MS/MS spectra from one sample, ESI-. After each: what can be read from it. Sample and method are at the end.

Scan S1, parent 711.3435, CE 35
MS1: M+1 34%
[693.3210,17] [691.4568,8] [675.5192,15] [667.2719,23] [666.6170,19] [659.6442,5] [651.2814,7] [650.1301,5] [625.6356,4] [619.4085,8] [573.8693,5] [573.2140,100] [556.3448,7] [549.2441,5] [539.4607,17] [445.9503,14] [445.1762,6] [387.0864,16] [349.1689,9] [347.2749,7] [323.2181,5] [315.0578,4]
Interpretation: Tentative formulas, best first: C45H47N2O6- 0.14. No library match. It comes off at 2091 s.

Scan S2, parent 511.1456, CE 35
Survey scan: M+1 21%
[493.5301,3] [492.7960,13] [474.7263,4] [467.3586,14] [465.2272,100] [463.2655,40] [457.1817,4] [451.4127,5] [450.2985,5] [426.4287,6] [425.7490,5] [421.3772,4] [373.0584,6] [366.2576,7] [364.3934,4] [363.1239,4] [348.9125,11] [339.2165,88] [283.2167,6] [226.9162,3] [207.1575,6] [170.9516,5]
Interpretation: Ion formula probably C23H27O13-. Some main peaks are unassigned, so the spectrum may be mixed. It comes off at 2099 s.

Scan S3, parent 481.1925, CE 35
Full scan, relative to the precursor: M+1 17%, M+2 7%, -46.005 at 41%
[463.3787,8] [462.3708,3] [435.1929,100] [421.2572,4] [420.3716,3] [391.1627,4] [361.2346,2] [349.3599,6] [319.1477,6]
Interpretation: Ion formula probably C20H33O13-. It comes off at 2101 s.

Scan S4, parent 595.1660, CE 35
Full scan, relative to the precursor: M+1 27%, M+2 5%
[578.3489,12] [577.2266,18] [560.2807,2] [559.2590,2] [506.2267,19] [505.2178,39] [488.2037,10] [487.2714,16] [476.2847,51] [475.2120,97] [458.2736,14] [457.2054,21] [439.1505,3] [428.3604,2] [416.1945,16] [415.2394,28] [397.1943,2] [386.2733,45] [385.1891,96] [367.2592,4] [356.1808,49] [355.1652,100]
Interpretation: Tentative formulas, best first: C22H36N4O9PS2- 0.20. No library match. It comes off at 2113 s.

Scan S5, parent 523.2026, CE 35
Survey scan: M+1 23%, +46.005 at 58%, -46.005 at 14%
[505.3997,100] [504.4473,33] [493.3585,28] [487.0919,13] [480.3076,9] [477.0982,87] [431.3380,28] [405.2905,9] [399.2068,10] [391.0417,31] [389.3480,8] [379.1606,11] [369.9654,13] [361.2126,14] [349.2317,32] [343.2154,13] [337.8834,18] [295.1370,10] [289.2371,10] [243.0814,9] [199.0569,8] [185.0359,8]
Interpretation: Fragments: 379.1606 C16H27O10-, 243.0814 C18H11O-. Ion formula probably C22H35O14-. Some main peaks are unassigned, so the spectrum may be mixed. It comes off at 2117 s.

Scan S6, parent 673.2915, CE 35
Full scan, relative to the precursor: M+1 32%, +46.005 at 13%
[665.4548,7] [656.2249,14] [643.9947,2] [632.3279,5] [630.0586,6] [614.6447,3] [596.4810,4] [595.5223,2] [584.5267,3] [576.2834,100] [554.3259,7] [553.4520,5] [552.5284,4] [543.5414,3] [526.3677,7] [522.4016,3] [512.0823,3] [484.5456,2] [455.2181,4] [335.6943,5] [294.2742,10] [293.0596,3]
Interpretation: Tentative formulas, best first: C39H43F2N2O4S- 0.12. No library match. It comes off at 2126 s.

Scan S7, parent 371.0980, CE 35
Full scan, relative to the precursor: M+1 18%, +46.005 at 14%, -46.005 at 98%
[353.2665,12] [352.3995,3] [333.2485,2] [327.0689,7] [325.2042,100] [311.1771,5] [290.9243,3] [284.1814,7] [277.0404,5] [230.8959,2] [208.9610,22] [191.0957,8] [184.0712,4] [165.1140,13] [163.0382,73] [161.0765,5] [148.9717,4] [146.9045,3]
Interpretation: Ion formula probably C16H19O10-. Some main peaks are unassigned, so the spectrum may be mixed. It comes off at 2144 s.

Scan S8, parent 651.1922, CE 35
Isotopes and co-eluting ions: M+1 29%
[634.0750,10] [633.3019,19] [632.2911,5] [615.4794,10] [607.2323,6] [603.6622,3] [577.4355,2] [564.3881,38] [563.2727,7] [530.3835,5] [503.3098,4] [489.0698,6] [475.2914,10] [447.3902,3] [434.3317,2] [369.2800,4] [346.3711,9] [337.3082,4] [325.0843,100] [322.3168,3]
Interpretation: Ion formula probably C30H35O16-. This scan alone may not settle the call. It comes off at 2146 s.

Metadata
Listed for the study as a whole: Petroselinum crispum, blank sample
Instrument: LTQ-FT (Thermo Fisher Scientific)
This injection: organism: Petroselinum crispum; treatment: cultivation shelf grown; cultivar: Paramount; tissue: shoot
Dataset: LC-MS analysis of parsley
